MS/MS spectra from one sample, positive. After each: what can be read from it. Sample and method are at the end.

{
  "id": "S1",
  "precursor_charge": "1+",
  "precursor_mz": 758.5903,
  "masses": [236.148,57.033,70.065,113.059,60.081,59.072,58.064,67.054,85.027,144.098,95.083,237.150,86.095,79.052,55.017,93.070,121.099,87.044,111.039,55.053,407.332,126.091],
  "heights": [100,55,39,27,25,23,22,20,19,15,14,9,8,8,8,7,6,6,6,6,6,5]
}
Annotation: Low-mass fragments fit 93.070 C7H9+, 87.044 C4H7O2+, 86.095 C5H12N+, 70.065 C4H8N+, 67.054 C5H7+, 60.081 C3H10N+, 58.064 C3H8N+, 57.033 C3H5O+, 55.053 C4H7+, 55.017 C3H3O+. Possible markers: 70.065 (proline immonium). No confident formula. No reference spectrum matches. Elutes at 185 s.

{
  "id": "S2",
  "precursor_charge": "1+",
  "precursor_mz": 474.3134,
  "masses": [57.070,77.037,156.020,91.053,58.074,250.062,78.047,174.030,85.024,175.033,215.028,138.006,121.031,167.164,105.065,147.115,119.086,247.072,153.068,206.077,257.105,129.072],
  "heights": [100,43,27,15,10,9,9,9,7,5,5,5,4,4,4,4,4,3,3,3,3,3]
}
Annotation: Best ion formula, uncertain: C28H45NO3P+. Likely class: Benzene and substituted derivatives. Confidence 0.79. Elutes at 176 s.
Peaks:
174.030 C6H9NO3P+
91.053 C7H7+
77.037 C6H5+
57.070 C4H9+
Possible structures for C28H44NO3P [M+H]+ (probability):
CC(C)(C)c1ccc(OP(N)(=O)Oc2ccc(C(C)(C)C)cc2C(C)(C)C)c(C(C)(C)C)c1 (in silico) 15%
other 85%

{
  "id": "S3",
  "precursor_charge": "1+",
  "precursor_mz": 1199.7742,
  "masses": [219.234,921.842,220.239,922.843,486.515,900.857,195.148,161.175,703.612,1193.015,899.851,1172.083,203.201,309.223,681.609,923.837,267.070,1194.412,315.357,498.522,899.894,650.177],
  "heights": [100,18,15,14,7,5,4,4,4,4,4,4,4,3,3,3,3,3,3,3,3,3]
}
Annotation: Best ion formula, uncertain: C73H108NaO12+. A better scan would help confirm this. Elutes at 201 s.

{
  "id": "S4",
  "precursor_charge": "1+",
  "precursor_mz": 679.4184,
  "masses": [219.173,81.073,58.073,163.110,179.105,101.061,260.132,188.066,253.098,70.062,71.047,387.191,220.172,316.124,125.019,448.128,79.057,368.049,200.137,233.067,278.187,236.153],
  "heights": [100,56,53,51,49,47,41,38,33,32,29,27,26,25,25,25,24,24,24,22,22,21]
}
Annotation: Tentatively CC(C)(C)c1cc(CCC(=O)OCC(CO)(CO)COC(=O)CCc2cc(C(C)(C)C)c(O)c(C(C)(C)C)c2)cc(C(C)(C)C)c1O (C39H60O8, [M+Na]+). Likely class: Benzene and substituted derivatives. Another ion of the same compound would help confirm this. Confidence 0.55. Elutes at 166 s.
Peaks:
387.191 C24H28NaO3+
233.067 C9H13O7+
125.019 C4H6NaO3+

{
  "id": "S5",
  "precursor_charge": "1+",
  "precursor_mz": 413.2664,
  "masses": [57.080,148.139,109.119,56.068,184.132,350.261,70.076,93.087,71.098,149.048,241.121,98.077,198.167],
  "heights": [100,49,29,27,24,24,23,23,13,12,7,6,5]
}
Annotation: Best ion formula, uncertain: C24H38NaO4+. A better scan would help confirm this. Much of the strong signal is not assigned to this ion. Elutes at 183 s.

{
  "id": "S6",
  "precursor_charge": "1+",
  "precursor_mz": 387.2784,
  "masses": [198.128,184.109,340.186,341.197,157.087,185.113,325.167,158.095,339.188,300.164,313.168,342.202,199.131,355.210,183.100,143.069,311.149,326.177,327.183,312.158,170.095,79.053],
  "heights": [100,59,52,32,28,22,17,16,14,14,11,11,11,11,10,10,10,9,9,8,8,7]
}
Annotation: Best ion formula, uncertain: C27H35N2+. Much of the strong signal is not assigned to this ion. Elutes at 165 s.

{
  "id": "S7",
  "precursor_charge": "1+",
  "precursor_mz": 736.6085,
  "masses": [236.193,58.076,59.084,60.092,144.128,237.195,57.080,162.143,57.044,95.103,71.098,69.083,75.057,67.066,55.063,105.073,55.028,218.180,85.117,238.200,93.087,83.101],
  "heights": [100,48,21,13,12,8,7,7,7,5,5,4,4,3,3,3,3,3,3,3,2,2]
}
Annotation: Low-mass fragments fit 59.084 C4H11+, 57.044 C2H5N2+. No confident formula. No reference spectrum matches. Elutes at 182 s.

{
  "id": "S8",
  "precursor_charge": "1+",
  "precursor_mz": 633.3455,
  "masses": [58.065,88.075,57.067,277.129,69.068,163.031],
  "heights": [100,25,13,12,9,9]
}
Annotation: Composition C40H51NaO3P+; not identified further. Another ion of the same compound would help confirm this. Much of the strong signal is not assigned to this ion. Elutes at 196 s.

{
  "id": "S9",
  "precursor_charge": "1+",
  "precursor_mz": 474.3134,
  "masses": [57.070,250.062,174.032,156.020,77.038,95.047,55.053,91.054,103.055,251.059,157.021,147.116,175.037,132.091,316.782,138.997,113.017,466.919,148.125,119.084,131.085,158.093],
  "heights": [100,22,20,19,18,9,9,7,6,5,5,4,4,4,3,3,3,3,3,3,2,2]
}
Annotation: Best ion formula, uncertain: C28H45NO3P+. Likely class: Benzene and substituted derivatives. Confidence 0.79. Elutes at 175 s.
Peaks:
250.062 C12H13NO3P+
103.055 C8H7+
91.054 C7H7+
77.038 C6H5+
57.070 C4H9+
55.053 C4H7+
Possible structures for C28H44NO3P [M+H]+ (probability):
CC(C)(C)c1ccc(OP(N)(=O)Oc2ccc(C(C)(C)C)cc2C(C)(C)C)c(C(C)(C)C)c1 (in silico) 15%
other 85%

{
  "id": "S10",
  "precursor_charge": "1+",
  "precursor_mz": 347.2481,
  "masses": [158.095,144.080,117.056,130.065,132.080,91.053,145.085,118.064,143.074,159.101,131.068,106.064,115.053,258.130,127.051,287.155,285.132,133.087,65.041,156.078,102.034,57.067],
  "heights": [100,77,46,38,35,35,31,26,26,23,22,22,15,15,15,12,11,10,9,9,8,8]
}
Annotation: Best ion formula, uncertain: C24H31N2+. Confidence 0.57. Elutes at 164 s.
Peaks:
158.095 C11H12N+ loss of C13H19N
144.080 C10H10N+
132.080 C9H10N+
130.065 C9H8N+
118.064 C8H8N+
115.053 C9H7+
106.064 C7H8N+
102.034 C7H4N+
91.053 C7H7+
Possible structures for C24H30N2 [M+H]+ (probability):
CC1=CC(C)(C)Nc2ccc(C3(C)CC(C)(C)Nc4ccccc43)cc21 16%
other 84%

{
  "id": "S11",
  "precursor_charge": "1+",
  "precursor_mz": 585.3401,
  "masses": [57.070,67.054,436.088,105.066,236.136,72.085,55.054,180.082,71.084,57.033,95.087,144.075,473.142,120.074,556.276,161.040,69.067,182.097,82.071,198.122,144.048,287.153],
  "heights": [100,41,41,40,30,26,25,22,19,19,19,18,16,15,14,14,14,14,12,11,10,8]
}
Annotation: Low-mass fragments fit 144.075 C5H10N3O2+, 71.084 C5H11+, 57.070 C4H9+, 57.033 C3H5O+, 55.054 C4H7+. No confident formula. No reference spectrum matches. Elutes at 176 s.

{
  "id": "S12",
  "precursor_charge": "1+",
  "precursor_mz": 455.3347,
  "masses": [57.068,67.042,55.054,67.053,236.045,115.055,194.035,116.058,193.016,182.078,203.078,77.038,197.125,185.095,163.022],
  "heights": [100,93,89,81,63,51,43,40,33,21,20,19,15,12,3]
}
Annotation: Low-mass fragments fit 115.055 C9H7+, 57.068 C4H9+, 55.054 C4H7+. No confident formula. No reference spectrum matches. Elutes at 169 s.

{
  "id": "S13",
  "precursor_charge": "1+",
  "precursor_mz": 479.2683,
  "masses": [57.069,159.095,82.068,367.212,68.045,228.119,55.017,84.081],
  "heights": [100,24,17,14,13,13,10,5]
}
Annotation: Best ion formula, uncertain: C28H41NaO3P+. Another ion of the same compound would help confirm this. Confidence 0.78. Elutes at 178 s.
Peaks:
57.069 C4H9+

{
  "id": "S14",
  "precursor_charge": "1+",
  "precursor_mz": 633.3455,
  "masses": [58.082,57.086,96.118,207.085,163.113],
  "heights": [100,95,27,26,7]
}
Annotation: Composition C40H51NaO3P+; not identified further. Another ion of the same compound would help confirm this. Much of the strong signal is not assigned to this ion. Elutes at 196 s.

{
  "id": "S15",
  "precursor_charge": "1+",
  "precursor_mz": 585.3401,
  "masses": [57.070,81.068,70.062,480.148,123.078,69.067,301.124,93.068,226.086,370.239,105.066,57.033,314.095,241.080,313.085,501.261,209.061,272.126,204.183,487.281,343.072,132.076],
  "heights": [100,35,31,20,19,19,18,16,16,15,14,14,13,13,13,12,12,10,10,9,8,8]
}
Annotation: Low-mass fragments fit 57.070 C4H9+, 57.033 C3H5O+. No confident formula. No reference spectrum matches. Elutes at 176 s.

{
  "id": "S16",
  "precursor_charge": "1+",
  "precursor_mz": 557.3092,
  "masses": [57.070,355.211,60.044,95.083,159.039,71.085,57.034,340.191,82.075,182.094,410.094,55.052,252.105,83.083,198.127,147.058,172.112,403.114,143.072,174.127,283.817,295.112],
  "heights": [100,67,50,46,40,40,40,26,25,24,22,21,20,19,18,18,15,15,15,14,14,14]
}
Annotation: Low-mass fragments fit 172.112 C12H14N+, 71.085 C5H11+, 60.044 C2H6NO+, 57.070 C4H9+, 57.034 C3H5O+. No confident formula. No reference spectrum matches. Elutes at 167 s.

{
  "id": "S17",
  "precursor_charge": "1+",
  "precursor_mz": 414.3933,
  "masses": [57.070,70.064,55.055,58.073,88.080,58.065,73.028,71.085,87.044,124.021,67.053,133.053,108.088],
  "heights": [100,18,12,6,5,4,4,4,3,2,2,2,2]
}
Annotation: Tentative formulas, best first: C25H52NO3+ 0.71. The first would be C25H51NO3 as [M+H]+. Assuming C25H52NO3+: fragment formulas: 70.064 C4H8N+, 58.065 C3H8N+, 57.070 C4H9+, 55.055 C4H7+. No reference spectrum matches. Elutes at 179 s.

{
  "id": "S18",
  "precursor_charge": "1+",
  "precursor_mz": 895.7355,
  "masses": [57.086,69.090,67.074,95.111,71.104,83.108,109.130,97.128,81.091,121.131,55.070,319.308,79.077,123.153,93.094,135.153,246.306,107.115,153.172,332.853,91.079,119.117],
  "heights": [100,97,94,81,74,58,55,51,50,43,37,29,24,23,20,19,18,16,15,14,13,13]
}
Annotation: Best ion formula, uncertain: C55H100NaO7+. Another ion of the same compound would help confirm this. Much of the strong signal is not assigned to this ion. Elutes at 208 s.

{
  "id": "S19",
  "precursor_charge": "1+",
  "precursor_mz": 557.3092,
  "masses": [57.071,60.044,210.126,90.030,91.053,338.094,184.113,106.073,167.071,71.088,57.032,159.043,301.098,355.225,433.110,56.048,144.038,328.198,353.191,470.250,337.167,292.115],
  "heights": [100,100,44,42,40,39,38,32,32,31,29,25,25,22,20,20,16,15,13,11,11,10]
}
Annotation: Low-mass fragments fit 60.044 C2H6NO+, 57.071 C4H9+, 57.032 C3H5O+. No confident formula. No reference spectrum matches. Elutes at 168 s.

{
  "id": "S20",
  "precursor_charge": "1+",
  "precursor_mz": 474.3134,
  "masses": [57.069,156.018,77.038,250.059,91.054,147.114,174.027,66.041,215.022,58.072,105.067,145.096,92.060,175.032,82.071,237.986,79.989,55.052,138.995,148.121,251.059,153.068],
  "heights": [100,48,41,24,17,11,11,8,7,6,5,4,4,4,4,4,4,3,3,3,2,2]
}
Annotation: Best ion formula, uncertain: C28H45NO3P+. Another ion of the same compound would help confirm this. Confidence 0.59. Elutes at 175 s.
Peaks:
91.054 C7H7+
77.038 C6H5+
57.069 C4H9+

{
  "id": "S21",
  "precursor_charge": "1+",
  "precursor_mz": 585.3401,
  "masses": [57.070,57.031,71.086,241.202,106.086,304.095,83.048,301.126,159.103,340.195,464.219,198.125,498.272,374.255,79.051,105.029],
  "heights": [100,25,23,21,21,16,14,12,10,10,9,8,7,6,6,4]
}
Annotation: Low-mass fragments fit 106.086 C4H12NO2+, 71.086 C5H11+, 57.070 C4H9+. No confident formula. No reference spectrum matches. Elutes at 175 s.

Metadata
Organism: Antarctic bacteria
Mass spectrometer: Agilent QTOF
Study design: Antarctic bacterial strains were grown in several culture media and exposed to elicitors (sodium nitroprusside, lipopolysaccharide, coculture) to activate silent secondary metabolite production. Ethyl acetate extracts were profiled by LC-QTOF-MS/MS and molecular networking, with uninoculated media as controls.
Medium: YES
Project: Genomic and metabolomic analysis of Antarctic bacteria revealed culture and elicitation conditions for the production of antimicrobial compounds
